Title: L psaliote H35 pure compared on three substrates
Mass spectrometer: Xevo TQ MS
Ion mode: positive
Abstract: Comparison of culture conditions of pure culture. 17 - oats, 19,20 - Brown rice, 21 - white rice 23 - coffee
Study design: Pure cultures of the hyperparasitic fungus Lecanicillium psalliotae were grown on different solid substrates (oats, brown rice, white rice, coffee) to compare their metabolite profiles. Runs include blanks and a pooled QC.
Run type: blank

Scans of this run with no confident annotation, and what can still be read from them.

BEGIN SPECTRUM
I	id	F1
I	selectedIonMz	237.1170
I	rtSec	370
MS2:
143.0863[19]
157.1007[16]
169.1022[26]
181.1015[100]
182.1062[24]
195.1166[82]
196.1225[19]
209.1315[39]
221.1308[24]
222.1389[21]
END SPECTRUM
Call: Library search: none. Formula: undetermined.

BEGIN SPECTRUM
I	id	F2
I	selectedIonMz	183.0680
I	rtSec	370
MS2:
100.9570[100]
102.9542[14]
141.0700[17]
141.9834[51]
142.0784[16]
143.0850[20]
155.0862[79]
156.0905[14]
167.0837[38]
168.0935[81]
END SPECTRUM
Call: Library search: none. Formula: undetermined.

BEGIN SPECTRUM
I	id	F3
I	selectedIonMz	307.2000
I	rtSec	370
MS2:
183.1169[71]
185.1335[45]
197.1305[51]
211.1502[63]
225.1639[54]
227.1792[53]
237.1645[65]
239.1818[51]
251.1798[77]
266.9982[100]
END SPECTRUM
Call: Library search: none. Formula: undetermined.

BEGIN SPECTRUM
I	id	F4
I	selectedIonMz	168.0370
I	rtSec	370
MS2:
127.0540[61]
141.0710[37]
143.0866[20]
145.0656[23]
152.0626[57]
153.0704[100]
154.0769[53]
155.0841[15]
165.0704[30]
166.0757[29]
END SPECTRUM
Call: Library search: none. Formula: undetermined.

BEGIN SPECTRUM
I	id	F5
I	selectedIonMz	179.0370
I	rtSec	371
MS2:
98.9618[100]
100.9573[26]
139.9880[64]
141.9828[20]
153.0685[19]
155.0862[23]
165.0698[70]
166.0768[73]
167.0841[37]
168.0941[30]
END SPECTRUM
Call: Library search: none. Formula: undetermined.

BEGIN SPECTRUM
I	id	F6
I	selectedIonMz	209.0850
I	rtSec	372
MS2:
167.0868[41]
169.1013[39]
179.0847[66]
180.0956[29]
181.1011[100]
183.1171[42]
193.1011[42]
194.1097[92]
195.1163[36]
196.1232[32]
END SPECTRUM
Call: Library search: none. Formula: undetermined.

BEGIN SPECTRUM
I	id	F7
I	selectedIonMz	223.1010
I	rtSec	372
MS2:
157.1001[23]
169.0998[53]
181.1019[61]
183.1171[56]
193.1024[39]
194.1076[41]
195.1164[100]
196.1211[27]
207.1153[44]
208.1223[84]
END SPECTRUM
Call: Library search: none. Formula: undetermined.

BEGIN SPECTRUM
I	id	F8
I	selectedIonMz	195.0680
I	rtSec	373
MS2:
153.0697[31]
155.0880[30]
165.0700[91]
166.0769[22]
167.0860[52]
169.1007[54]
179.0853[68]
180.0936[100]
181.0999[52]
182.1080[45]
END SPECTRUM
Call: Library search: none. Formula: undetermined.

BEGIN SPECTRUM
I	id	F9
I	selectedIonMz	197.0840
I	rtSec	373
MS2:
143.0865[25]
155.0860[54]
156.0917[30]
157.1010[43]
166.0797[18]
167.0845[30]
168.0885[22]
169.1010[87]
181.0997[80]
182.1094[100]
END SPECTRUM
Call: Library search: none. Formula: undetermined.

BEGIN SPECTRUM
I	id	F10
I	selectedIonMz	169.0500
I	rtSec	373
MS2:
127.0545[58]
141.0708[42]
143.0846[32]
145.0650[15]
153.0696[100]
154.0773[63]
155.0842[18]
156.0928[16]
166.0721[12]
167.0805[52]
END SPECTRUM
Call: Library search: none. Formula: undetermined.

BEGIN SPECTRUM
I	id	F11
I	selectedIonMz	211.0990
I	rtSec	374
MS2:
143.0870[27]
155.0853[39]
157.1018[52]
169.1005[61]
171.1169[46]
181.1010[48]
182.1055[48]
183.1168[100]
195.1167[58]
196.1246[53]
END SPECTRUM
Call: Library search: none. Formula: undetermined.

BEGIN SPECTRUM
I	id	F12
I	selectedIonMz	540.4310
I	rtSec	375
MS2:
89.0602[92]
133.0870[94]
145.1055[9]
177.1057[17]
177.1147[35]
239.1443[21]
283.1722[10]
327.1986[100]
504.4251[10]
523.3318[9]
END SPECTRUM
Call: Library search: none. Formula: undetermined.

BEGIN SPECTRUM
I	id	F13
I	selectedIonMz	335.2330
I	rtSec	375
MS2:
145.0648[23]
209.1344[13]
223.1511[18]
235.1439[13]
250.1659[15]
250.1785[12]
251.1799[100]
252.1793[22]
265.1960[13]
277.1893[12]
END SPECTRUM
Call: C19H31N2O3+; most likely C19H30N2O3 as [M+H]+. No structure assigned.

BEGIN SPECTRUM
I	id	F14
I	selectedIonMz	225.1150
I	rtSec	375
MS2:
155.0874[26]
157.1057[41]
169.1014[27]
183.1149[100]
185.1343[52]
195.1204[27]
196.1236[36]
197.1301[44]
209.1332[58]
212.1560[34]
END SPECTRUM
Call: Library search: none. Formula: undetermined.

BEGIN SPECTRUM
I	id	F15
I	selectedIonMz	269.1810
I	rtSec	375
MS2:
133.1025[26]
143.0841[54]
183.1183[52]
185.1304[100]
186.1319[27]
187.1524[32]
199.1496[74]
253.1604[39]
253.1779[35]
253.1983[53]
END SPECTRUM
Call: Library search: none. Formula: undetermined.
